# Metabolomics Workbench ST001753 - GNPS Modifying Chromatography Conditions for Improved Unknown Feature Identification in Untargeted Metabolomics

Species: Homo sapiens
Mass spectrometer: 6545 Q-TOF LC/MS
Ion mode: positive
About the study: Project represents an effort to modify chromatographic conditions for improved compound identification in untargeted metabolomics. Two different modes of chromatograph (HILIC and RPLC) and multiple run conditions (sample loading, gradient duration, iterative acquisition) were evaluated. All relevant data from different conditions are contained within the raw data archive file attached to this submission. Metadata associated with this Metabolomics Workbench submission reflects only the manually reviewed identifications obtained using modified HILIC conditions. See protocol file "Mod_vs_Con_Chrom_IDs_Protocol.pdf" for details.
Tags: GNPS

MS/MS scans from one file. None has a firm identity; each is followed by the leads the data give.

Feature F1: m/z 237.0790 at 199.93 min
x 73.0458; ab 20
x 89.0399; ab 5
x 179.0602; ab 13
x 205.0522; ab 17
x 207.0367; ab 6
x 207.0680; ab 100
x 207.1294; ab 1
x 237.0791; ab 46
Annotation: Precursor loses CH2O to 207.0680, CH4O to 205.0522. Candidate ion formulas, none certain: C12H14ClN2O+ (score 0.13, explains 51%).

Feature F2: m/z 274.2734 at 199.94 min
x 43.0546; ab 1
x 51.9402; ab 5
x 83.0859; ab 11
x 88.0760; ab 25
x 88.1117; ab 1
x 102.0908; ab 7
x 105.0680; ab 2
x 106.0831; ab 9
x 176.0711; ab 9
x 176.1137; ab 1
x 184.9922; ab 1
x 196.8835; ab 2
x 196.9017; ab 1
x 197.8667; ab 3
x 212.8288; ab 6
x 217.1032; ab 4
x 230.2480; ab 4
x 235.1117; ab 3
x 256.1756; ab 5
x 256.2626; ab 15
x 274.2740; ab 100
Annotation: Likely Lauryldiethanolamine, CCCCCCCCCCCCN(CCO)CCO or a close isomer (C16H35NO2, [M+H]+). Likely class: Organonitrogen compounds. (p = 0.81).
Annotated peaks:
- 274.2740: C16H36NO2+ (precursor)
- 256.2626: C16H34NO+ (loss of H2O)
- 230.2480: C14H32NO+ (loss of C2H4O)
- 102.0908: C5H12NO+ (loss of C11H24O)
- 88.0760: C4H10NO+ (loss of C12H26O)
- 83.0859: C6H11+ (loss of C10H25NO2)
- 43.0546: C3H7+
Possible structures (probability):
- Lauryldiethanolamine, CCCCCCCCCCCCN(CCO)CCO as [M+H]+: 42%
- Palmitic acid, CCCCCCCCCCCCCCCC(=O)O as [M+NH4]+: 8%
- none of these: 50%

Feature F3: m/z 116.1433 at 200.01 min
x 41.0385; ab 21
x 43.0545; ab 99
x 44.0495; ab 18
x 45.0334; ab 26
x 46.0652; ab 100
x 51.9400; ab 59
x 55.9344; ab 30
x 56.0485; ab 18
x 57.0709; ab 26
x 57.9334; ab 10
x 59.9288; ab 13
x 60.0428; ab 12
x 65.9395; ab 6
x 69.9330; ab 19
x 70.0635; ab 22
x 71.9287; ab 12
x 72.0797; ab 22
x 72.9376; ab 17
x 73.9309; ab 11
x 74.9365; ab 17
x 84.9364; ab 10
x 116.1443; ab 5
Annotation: C7H18N+; most likely C7H17N as [M+H]+. No structure assigned.
